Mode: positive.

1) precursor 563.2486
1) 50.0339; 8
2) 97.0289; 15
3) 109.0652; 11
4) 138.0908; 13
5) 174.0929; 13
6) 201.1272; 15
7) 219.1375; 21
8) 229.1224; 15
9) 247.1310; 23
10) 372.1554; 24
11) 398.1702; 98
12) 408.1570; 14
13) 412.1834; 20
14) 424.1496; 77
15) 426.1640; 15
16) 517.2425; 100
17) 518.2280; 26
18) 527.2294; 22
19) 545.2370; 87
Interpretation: Mass differences fit H2O to 545.2370, CH3NO to 518.2280, CH2O2 to 517.2425. By mass alone: 109.0652 C7H9O+, 97.0289 C5H5O2+. No formula scored well. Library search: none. tR 5.6 min.

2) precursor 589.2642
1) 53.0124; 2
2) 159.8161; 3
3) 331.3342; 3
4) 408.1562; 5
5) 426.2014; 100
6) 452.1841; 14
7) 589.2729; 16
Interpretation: Ion formula probably C32H37N4O7+. This scan alone may not settle the call. tR 5.6 min.
Candidates for C32H36N4O7 [M+H]+, with the chance of each: CCOC(=O)C1=C(C)NC(C)=C(C(=O)OCCN2CCN(C(=O)C=Cc3ccccc3)CC2)C1c1cccc([N+](=O)[O-])c1: 0.08; CCOC(=O)C1=C(C)NC(C)=C(C(=O)OCCCCCCOc2cc(-c3ccccc3)[nH]n2)C1c1ccccc1[N+](=O)[O-]: 0.05; CCOC(=O)C1=C(C)NC(C)=C(C(=O)OCCCCCCOc2cc(-c3ccccc3)[nH]n2)C1c1cccc([N+](=O)[O-])c1: 0.04; none of these: 0.83

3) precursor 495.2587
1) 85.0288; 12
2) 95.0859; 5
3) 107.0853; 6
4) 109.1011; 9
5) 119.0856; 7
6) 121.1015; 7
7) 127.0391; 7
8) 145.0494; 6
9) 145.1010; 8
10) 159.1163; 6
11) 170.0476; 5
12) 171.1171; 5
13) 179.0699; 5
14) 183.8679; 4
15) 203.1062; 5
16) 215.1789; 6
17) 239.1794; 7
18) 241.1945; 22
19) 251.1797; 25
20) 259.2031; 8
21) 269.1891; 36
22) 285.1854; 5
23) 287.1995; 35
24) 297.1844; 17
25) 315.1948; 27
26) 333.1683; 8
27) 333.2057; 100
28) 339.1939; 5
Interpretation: Mass differences fit C6H10O5 to 333.2057, C6H12O6 to 315.1948. Ion C26H39O9+, likely [M+H]+ of C26H38O9; structure open. tR 5.7 min.

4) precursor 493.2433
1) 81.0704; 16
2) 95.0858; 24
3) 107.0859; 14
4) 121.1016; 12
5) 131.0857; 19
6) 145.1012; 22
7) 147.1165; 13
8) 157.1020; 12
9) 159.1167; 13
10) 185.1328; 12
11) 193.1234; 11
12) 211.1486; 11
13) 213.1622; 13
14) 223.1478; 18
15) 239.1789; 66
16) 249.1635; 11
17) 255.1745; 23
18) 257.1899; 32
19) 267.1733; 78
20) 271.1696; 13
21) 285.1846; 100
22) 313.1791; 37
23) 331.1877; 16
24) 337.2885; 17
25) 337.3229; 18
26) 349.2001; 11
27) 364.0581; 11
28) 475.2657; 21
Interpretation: Mass differences fit C6H12O6 to 313.1791. Fragments: 285.1846 C19H25O2+, 267.1733 C19H23O+, 239.1789 C18H23+. Ion formula probably C26H37O9+. tR 5.9 min.

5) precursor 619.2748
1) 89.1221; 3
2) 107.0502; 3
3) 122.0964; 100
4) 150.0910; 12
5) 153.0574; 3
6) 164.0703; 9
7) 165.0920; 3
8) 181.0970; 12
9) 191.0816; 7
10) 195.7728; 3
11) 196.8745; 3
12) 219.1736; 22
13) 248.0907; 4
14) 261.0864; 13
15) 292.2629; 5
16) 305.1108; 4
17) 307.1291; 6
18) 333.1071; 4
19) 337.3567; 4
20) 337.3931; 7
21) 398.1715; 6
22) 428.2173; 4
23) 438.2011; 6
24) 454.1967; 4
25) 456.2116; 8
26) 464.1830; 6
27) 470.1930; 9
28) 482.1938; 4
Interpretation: Fragments: 261.0864 C13H13N2O4+, 219.1736 C15H23O+, 122.0964 C8H12N+. Ion C33H39N4O8+, likely [M+H]+ of C33H38N4O8; structure open. tR 6.1 min.

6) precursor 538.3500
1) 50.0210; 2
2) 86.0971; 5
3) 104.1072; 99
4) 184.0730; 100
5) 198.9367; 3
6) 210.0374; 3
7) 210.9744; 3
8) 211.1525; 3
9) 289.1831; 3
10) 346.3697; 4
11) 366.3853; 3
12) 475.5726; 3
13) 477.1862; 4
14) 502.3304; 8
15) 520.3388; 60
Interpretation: Mass differences fit H2O to 520.3388. Peaks explained: 184.0730 C5H15NO4P+, 104.1072 C5H14NO+. Likely the lipid LPC 18:1;O (C26H52NO8P, [M+H]+). tR 7.2 min.

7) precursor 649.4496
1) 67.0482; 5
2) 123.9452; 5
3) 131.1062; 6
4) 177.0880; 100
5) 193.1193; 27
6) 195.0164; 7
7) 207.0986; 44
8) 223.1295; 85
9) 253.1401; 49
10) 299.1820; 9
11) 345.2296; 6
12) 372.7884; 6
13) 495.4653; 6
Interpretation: No formula scored well. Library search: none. tR 7.3 min.

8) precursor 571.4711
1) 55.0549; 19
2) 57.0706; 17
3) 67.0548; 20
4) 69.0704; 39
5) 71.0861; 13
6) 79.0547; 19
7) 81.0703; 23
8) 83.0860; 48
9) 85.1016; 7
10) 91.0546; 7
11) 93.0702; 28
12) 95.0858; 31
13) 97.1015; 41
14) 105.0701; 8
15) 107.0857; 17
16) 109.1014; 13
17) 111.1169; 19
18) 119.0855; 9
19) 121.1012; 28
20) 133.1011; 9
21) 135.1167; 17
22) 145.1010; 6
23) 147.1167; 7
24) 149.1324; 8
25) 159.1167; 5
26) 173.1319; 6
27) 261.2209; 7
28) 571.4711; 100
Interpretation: Main product ions: 97.1015 C7H13+, 83.0860 C6H11+. Ion formula probably C37H63O4+. tR 7.7 min.

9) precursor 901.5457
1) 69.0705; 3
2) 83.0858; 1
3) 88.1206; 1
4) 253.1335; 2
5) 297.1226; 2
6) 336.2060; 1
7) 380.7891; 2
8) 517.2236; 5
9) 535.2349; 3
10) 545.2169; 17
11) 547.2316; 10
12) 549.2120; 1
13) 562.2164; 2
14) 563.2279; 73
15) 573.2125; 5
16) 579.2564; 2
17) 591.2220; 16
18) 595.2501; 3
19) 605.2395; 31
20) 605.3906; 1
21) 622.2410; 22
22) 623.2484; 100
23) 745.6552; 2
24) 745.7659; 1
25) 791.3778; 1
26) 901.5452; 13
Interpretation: Peaks explained: 623.2484 C35H35N4O7+, 605.2395 C35H33N4O6+, 591.2220 C34H31N4O6+, 563.2279 C33H31N4O5+, 547.2316 C33H31N4O4+, 545.2169 C33H29N4O4+. [M+H]+ of C55H72N4O7; a weak lead is C=CC1=C(C)C2=NC1=CC1=NC(=C(CC)C1=CO)C=c1[nH]c3c(c1C)C(=O)C(O)(C(=O)OC)C=3C1=NC(=C2)C(C)C1CCC(=O)OCC=C(C)CCCC(C)CCCC(C)CCCC(C)C or something close to it. tR 7.7 min.
Candidates for C55H72N4O7 [M+H]+, with the chance of each: C=CC1=C(C)C2=NC1=CC1=NC(=C(CC)C1=CO)C=c1[nH]c3c(c1C)C(=O)C(O)(C(=O)OC)C=3C1=NC(=C2)C(C)C1CCC(=O)OCC=C(C)CCCC(C)CCCC(C)CCCC(C)C: 0.50; none of these: 0.50

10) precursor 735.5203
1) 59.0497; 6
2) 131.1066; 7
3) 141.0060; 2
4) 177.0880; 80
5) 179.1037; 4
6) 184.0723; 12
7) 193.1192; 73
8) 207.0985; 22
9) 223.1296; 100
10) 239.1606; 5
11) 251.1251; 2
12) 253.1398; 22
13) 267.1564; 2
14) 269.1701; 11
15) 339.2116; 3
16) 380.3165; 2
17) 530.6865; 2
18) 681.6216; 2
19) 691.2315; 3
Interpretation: By mass alone: 131.1066 C7H15O2+, 59.0497 C3H7O+. No formula scored well. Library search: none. tR 7.8 min.

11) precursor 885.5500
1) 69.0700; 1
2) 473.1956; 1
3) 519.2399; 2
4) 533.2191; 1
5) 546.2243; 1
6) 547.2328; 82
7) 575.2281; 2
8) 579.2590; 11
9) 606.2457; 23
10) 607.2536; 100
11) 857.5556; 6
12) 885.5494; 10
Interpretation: Fragment formulas: 607.2536 C35H35N4O6+, 547.2328 C33H31N4O4+. [M+H]+ of C55H72N4O6; a weak lead is Pheophytin-b, C=Cc1c(C)c2cc3nc(c4c5[nH]c(cc6nc(cc1[nH]2)C(C=O)=C6CC)c(C)c5C(=O)C4C(=O)OC)C(CCC(=O)OCC=C(C)CCCC(C)CCCC(C)CCCC(C)C)C3C or something close to it. Class: Tetrapyrroles and derivatives. tR 7.9 min.
Candidates for C55H72N4O6 [M+H]+, with the chance of each: Pheophytin-b, C=Cc1c(C)c2cc3nc(c4c5[nH]c(cc6nc(cc1[nH]2)C(C=O)=C6CC)c(C)c5C(=O)C4C(=O)OC)C(CCC(=O)OCC=C(C)CCCC(C)CCCC(C)CCCC(C)C)C3C: 0.67; none of these: 0.33

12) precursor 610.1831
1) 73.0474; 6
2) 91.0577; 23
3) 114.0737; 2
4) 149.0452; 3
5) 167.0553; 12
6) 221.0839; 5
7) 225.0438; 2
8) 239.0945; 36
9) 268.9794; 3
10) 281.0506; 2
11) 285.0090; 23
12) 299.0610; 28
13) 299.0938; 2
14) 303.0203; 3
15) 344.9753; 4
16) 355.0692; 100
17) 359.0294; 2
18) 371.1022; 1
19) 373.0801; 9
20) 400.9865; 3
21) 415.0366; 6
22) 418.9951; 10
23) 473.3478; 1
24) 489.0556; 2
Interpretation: Reads as siloxane background ion. tR 8.1 min.

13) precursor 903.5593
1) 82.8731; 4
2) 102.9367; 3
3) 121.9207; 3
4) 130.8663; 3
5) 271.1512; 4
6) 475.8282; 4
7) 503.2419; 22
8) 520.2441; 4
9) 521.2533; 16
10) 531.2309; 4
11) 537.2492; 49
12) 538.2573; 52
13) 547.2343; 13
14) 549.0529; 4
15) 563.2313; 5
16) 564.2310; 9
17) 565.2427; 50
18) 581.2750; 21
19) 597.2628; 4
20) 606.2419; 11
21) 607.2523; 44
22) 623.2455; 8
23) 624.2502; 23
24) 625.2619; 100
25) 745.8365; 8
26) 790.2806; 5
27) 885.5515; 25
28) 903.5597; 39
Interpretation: Mass differences fit H2O to 885.5515. Fragments: 625.2619 C35H37N4O7+, 565.2427 C33H33N4O5+, 538.2573 C34H36NO5+, 537.2492 C32H33N4O4+. [M+H]+ of C55H74N4O7; a weak lead is C=Cc1c(C)c2cc3nc(c4c5nc(cc6[nH]c(cc1[nH]2)c(C)c6CC)C(C)=C5C(=O)OC4(O)C(=O)OC)C(CCC(=O)OCC=C(C)CCCC(C)CCCC(C)CCCC(C)C)C3C or something close to it. Class: Tetrapyrroles and derivatives. tR 8.1 min.
Candidates for C55H74N4O7 [M+H]+, with the chance of each: C=Cc1c(C)c2cc3nc(c4c5nc(cc6[nH]c(cc1[nH]2)c(C)c6CC)C(C)=C5C(=O)OC4(O)C(=O)OC)C(CCC(=O)OCC=C(C)CCCC(C)CCCC(C)CCCC(C)C)C3C: 0.61; none of these: 0.39

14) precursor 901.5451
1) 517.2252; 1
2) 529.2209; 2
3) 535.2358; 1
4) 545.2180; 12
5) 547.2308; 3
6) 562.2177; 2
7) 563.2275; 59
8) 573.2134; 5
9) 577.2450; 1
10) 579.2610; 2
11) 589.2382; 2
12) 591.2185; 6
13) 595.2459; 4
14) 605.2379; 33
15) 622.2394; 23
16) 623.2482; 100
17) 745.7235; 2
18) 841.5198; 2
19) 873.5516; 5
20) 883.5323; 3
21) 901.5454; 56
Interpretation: Main product ions: 873.5516 C54H73N4O6+, 623.2482 C35H35N4O7+, 605.2379 C35H33N4O6+, 573.2134 C34H29N4O5+, 563.2275 C33H31N4O5+, 545.2180 C33H29N4O4+. [M+H]+ of C55H72N4O7; a weak lead is C=CC1=C(C)C2=NC1=CC1=NC(=C(CC)C1=CO)C=c1[nH]c3c(c1C)C(=O)C(O)(C(=O)OC)C=3C1=NC(=C2)C(C)C1CCC(=O)OCC=C(C)CCCC(C)CCCC(C)CCCC(C)C or something close to it. tR 8.1 min.
Candidates for C55H72N4O7 [M+H]+, with the chance of each: C=CC1=C(C)C2=NC1=CC1=NC(=C(CC)C1=CO)C=c1[nH]c3c(c1C)C(=O)C(O)(C(=O)OC)C=3C1=NC(=C2)C(C)C1CCC(=O)OCC=C(C)CCCC(C)CCCC(C)CCCC(C)C: 0.50; none of these: 0.50

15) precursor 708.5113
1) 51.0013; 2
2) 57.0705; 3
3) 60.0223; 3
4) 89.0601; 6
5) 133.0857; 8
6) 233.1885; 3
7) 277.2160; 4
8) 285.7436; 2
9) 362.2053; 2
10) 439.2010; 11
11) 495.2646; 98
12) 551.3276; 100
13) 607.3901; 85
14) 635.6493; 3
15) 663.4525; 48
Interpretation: Mass differences fit C2H7N to 663.4525. By mass alone: 133.0857 C6H13O3+, 89.0601 C4H9O2+. Ranked ion formulas (unconfirmed): C44H71NO4P+ (86% of fragment height). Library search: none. tR 8.1 min.

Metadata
Source: Wollemia nobilis
Acquired on: Orbitrap Fusion
Sample: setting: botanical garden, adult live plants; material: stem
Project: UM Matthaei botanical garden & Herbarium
